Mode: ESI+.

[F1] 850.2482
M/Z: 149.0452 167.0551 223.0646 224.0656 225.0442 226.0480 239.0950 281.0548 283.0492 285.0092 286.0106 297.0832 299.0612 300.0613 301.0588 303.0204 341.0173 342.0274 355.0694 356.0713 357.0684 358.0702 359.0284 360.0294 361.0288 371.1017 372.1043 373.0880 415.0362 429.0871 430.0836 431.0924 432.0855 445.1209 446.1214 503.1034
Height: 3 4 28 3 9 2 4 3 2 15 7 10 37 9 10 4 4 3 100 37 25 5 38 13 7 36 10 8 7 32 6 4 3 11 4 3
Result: Likely siloxane background ion. (p = 0.95). Elutes at 10.9 min.

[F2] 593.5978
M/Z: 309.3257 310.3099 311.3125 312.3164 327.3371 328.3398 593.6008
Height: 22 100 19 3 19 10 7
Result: [M+H]+ of C38H76N2O2; probably CCCCCCCCCCCCCCCCCC(=O)NCCNC(=O)CCCCCCCCCCCCCCCCC or a near isomer. Likely class: Fatty Acyls. (p = 0.75). Elutes at 12.0 min.
Assigned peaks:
- 310.3099 C20H40NO+
- 327.3371 C20H43N2O+
- 593.6008 precursor
Chance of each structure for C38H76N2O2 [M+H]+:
- CCCCCCCCCCCCCCCCCC(=O)NCCNC(=O)CCCCCCCCCCCCCCCCC, p=0.75
- other, p=0.25

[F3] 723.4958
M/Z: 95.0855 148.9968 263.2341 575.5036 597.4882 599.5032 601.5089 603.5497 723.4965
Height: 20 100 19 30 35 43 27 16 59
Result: Best ion formula, uncertain: C39H73NaO8P+. Likely class: Glycerophospholipids. (p = 0.64). Elutes at 9.5 min.
Assigned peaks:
- 95.0855 C7H11+
- 148.9968 C2H7NaO4P+
- 263.2341 C16H32NaO+
- 599.5032 C37H68NaO4+
- 723.4965 precursor
Chance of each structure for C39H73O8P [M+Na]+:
- 1-palmitoyl-2-linoleoyl-glycero-3-phosphoethanol, CCCCCC=CCC=CCCCCCCCC(=O)OC(COC(=O)CCCCCCCCCCCCCCC)COP(=O)(O)OCC, p=0.14
- CCCCC=CCCCCCCCC(=O)OCC(COP(=O)(O)OCC)OC(=O)CCCCCCCCCC=CCCCCCCCC, p=0.12
- CCCCCCCC=CCCCCCCCC(=O)OCC(COP(=O)(O)OCC)OC(=O)CCCCCCCC=CCCCCCCC, p=0.10
- CCCCCC=CCCCCCCCC(=O)OCC(COP(=O)(O)OCC)OC(=O)CCCCCCCC=CCCCCCCCCC, p=0.07
- CCCCCC=CCC=CCCCCCCCC(=O)OC(COC(=O)C(C)CCCCCCCCCCCCC)COP(=O)(O)OCC, p=0.06
- other, p=0.51

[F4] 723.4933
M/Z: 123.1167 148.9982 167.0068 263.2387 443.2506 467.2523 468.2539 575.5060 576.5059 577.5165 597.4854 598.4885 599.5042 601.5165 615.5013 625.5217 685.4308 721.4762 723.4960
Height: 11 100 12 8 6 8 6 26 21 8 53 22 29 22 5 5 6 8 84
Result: Tentatively CCCCCC=CCC=CCCCCCCCC(=O)OCC(COP(=O)(O)OCC)OC(=O)CCCCCCCCCCCCCCC or a related isomer (C39H73O8P, [M+Na]+). Likely class: Glycerophospholipids. (p = 0.53). Elutes at 10.6 min.
Assigned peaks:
- 123.1167 C9H15+
- 148.9982 C2H7NaO4P+
- 467.2523 C23H41NaO6P+
- 575.5060 C37H67O4+
- 577.5165 C35H70NaO4+
- 599.5042 C37H68NaO4+
- 601.5165 C37H70NaO4+
- 615.5013 C39H67O5+
- 723.4960 precursor
Chance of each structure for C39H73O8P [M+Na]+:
- 1-palmitoyl-2-linoleoyl-glycero-3-phosphoethanol, CCCCCC=CCC=CCCCCCCCC(=O)OC(COC(=O)CCCCCCCCCCCCCCC)COP(=O)(O)OCC, p=0.30
- CCCCCC=CCC=CCCCCCCCC(=O)OCC(COP(=O)(O)OCC)OC(=O)CCCCCCCCCCCCCCC, p=0.20
- CCCCCC=CCC=CCCCCCCCC(=O)OC(COC(=O)C(C)CCCCCCCCCCCCC)COP(=O)(O)OCC, p=0.04
- other, p=0.46

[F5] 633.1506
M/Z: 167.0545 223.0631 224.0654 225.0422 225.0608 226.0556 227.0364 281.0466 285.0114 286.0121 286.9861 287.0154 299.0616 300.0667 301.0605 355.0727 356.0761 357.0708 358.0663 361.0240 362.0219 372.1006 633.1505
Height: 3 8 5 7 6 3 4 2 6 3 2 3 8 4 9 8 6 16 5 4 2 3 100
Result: Likely siloxane background ion. (p = 0.95). Elutes at 9.5 min.

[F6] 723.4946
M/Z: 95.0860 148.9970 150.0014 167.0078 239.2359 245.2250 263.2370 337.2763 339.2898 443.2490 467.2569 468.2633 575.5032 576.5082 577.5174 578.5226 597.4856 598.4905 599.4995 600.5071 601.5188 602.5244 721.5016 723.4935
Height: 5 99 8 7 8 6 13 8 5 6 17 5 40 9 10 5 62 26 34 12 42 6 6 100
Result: Tentatively CCCCCC=CCC=CCCCCCCCC(=O)OCC(COP(=O)(O)OCC)OC(=O)CCCCCCCCCCCCCCC or a related isomer (C39H73O8P, [M+Na]+). Likely class: Glycerophospholipids. (p = 0.52). Elutes at 10.1 min.
Assigned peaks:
- 95.0860 C7H11+
- 148.9970 C2H7NaO4P+
- 167.0078 C2H9NaO5P+
- 263.2370 C18H31O+
- 339.2898 C21H39O3+
- 577.5174 C35H70NaO4+
- 601.5188 C37H70NaO4+
- 723.4935 precursor
Chance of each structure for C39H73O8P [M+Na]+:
- 1-palmitoyl-2-linoleoyl-glycero-3-phosphoethanol, CCCCCC=CCC=CCCCCCCCC(=O)OC(COC(=O)CCCCCCCCCCCCCCC)COP(=O)(O)OCC, p=0.30
- CCCCCC=CCC=CCCCCCCCC(=O)OCC(COP(=O)(O)OCC)OC(=O)CCCCCCCCCCCCCCC, p=0.20
- CCCCCC=CCC=CCCCCCCCC(=O)OC(COC(=O)C(C)CCCCCCCCCCCCC)COP(=O)(O)OCC, p=0.04
- other, p=0.46

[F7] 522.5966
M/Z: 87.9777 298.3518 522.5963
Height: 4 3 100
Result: Best ion formula, uncertain: C36H76N+. A better scan would help confirm this. Elutes at 13.0 min.

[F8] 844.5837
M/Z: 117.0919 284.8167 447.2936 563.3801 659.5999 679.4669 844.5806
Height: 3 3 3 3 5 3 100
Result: Tentatively the lipid PE 42:5 (C47H84NO8P, [M+Na]+). (p = 0.59). Elutes at 10.4 min.
Assigned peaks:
- 117.0919 C6H13O2+
- 659.5999 C43H79O4+
- 679.4669 C37H69NaO7P+
- 844.5806 precursor

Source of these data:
Source given for the study: food metagenome
Instrument: maXis
Preparation in this study: Standard ethanol extraction of food; C18 reversed-phase UHPLC, Bruker maXis Impact QTOF, positive polarity LC-MS/MS.
Extract: ethanol
Material: Nutrition_bar_or_meal_replacement_bar_NFS
Method: C18 UHPLC, positive mode, maXis Impact
Study: GFOP - Food - plate26 fruit/veg mixed
MassIVE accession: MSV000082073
